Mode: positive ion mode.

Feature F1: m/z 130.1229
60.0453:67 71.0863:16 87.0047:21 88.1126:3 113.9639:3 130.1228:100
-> Ion formula probably C7H16NO+. This spectrum alone may not be enough to confirm it. RT 99 s.
Assigned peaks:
130.1228 C7H16NO+ precursor
88.1126 C5H14N+ loss of C2H2O
71.0863 C5H11+ loss of C2H5NO
60.0453 C2H6NO+ loss of C5H10

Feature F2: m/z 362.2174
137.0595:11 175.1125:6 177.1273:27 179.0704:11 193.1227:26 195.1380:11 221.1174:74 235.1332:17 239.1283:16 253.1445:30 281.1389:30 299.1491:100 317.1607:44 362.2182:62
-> Neutral losses: C2H7N to 317.1607. Tentative formulas, best first: C17H32NO7+ 0.45. RT 91 s.

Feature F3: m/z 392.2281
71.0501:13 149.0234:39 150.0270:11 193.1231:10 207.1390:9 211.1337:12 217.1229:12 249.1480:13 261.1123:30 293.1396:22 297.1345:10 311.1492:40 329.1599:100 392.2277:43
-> Low-mass fragments fit 71.0501 C4H7O+. RT 92 s.

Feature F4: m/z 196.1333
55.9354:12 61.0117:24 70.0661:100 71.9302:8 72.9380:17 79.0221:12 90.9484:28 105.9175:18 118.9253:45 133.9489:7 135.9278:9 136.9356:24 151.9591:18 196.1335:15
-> Ion formula probably C11H18NO2+. Much of the strong signal is not assigned to this ion. RT 46 s.

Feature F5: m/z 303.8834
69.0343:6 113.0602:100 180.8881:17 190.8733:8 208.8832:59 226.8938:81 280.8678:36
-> Reads as inorganic or metal-containing ion. RT 3 s.

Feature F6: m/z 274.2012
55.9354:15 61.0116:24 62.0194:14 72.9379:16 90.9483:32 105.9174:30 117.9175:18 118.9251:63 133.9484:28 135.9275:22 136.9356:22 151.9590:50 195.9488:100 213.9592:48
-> Reads as inorganic or metal-containing ion. RT 94 s.

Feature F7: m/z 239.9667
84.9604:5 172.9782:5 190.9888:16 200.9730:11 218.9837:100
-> Reads as inorganic or metal-containing ion. RT 12 s.

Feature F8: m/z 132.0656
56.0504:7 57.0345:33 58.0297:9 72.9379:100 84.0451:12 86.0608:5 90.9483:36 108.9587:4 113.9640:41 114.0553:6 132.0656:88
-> Ion formula probably C5H10NO3+. Much of the strong signal is not assigned to this ion. RT 3 s.

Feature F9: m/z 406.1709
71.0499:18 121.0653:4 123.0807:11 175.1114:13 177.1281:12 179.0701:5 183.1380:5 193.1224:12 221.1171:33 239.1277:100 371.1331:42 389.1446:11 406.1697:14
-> Low-mass fragments fit 123.0807 C8H11O+, 71.0499 C4H7O+. RT 62 s.

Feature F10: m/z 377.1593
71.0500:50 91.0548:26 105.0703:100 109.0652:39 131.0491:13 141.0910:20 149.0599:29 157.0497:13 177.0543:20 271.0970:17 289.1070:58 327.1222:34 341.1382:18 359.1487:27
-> C20H25O7+; most likely C20H24O7 as [M+H]+. No structure assigned. RT 102 s.
Assigned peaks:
271.0970 C16H15O4+
157.0497 C7H9O4+
149.0599 C9H9O2+
141.0910 C8H13O2+
131.0491 C9H7O+
109.0652 C7H9O+
105.0703 C8H9+
91.0548 C7H7+
71.0500 C4H7O+

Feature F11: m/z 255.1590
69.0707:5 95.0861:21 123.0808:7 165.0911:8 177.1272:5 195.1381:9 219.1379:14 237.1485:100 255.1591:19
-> C14H23O4+; most likely C14H22O4 as [M+H]+. No structure assigned. RT 100 s.

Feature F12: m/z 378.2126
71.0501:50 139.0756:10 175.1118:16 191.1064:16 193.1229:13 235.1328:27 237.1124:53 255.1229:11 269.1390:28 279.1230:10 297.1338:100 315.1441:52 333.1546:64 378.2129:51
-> Tentative formulas, best first: C17H32NO8+ 0.62. Under C17H32NO8+: assigned ions: 333.1546 C15H25O8+, 315.1441 C15H23O7+, 297.1338 C15H21O6+, 279.1230 C15H19O5+, 269.1390 C14H21O5+, 193.1229 C12H17O2+, 175.1118 C12H15O+, 139.0756 C8H11O2+, 71.0501 C4H7O+. RT 74 s.

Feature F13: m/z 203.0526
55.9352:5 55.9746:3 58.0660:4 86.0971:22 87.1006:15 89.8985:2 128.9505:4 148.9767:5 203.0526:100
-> No confident match or formula. RT 14 s.

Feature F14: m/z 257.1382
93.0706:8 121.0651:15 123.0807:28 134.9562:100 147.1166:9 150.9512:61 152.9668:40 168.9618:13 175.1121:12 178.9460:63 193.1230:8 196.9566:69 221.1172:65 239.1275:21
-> Ion formula probably C13H21O5+. Much of the strong signal is not assigned to this ion. RT 63 s.

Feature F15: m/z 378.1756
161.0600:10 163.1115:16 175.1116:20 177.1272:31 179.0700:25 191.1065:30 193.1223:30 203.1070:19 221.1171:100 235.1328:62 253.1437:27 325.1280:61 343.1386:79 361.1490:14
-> Ion formula probably C16H28NO9+. RT 83 s.

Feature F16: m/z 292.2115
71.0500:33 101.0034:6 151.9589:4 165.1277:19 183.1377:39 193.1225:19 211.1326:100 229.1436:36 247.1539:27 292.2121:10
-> Neutral losses: C2H7N to 247.1539. Low-mass fragments fit 71.0500 C4H7O+. RT 59 s.

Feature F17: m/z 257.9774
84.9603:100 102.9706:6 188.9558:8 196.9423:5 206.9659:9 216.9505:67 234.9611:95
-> Reads as inorganic or metal-containing ion. RT 13 s.

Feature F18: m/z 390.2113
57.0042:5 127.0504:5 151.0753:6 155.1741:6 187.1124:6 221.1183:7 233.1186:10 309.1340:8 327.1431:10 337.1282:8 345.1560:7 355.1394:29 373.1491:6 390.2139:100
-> Neutral losses: C2H7N to 345.1560. Low-mass fragments fit 127.0504 C5H7N2O2+. RT 97 s.

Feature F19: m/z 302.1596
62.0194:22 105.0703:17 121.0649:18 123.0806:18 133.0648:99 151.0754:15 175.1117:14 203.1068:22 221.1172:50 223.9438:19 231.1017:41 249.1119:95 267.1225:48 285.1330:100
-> C14H24NO6+; most likely C14H20O6 as [M+NH4]+. No structure assigned. RT 96 s.
Assigned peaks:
231.1017 C14H15O3+ loss of H9NO3
221.1172 C13H17O3+ loss of CH7NO3
203.1068 C13H15O2+ loss of CH9NO4
175.1117 C12H15O+
151.0754 C9H11O2+
133.0648 C9H9O+
123.0806 C8H11O+
121.0649 C8H9O+
105.0703 C8H9+

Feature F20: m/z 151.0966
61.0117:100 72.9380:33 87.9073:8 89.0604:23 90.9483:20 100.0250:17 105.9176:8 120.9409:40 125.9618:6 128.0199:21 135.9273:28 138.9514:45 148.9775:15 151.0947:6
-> C6H15O4+; most likely C6H14O4 as [M+H]+. No structure assigned. Much of the strong signal is not assigned to this ion. RT 1 s.

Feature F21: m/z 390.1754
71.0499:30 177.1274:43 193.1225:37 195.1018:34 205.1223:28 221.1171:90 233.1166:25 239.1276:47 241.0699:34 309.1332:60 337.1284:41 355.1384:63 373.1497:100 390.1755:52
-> Neutral losses: NH3 to 373.1497. Low-mass fragments fit 71.0499 C4H7O+. RT 83 s.

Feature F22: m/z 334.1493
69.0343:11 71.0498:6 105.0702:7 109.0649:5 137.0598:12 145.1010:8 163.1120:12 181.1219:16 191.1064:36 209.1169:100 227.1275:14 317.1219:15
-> Ion formula probably C14H24NO8+. RT 64 s.

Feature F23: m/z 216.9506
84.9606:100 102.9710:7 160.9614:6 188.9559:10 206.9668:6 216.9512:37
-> Reads as inorganic or metal-containing ion. RT 13 s.

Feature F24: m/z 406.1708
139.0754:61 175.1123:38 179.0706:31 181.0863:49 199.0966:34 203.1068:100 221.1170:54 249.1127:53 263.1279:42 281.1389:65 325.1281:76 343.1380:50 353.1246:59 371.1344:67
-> Ion formula probably C17H28NO10+. RT 91 s.
Assigned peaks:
371.1344 C17H23O9+ loss of H2O + NH3
353.1246 C17H21O8+ loss of 2 H2O + NH3
281.1389 C15H21O5+
263.1279 C15H19O4+
249.1127 C14H17O4+
203.1068 C13H15O2+
199.0966 C10H15O4+
181.0863 C10H13O3+
179.0706 C10H11O3+
175.1123 C12H15O+
139.0754 C8H11O2+
Chance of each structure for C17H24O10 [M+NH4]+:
Verbenalin, COC(=O)C1=COC(OC2OC(CO)C(O)C(O)C2O)C2C(C)CC(=O)C12 0.06
Geniposide, COC(=O)C1=COC(OC2OC(CO)C(O)C(O)C2O)C2C(CO)=CCC12 0.05
other 0.89

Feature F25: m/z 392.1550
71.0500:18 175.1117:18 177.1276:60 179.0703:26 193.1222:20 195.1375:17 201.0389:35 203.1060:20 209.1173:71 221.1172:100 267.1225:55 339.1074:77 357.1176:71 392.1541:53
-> Low-mass fragments fit 71.0500 C4H7O+. RT 58 s.

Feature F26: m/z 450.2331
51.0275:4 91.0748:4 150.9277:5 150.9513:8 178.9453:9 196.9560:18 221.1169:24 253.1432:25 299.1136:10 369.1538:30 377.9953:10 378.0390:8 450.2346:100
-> Ion formula probably C20H36NO10+. Another ion of the same compound would help confirm this. RT 89 s.

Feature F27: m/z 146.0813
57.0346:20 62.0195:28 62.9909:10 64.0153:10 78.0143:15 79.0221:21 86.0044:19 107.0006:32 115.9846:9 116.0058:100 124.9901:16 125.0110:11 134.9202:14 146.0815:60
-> Ion formula probably C6H12NO3+. Much of the strong signal is not assigned to this ion. RT 17 s.

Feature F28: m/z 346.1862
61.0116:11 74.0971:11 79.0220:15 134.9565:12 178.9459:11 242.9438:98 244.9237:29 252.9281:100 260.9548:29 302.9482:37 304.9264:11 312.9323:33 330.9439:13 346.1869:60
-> Composition C16H28NO7+; not identified further. A better scan would help confirm this. Much of the strong signal is not assigned to this ion. RT 73 s.

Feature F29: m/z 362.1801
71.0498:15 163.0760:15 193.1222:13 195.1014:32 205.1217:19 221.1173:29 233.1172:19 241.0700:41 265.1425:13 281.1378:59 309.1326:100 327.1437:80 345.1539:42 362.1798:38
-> Neutral losses: NH3 to 345.1539, H2O + NH3 to 327.1437. Low-mass fragments fit 71.0498 C4H7O+. RT 97 s.

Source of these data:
Sample origin: Secamone ligustrifolia
Instrument: Q Exactive
Extract: ethyl acetate (100%)
Method: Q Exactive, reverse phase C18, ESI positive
Material: leaves
Dataset: sdiv ecometabolomics toydataset
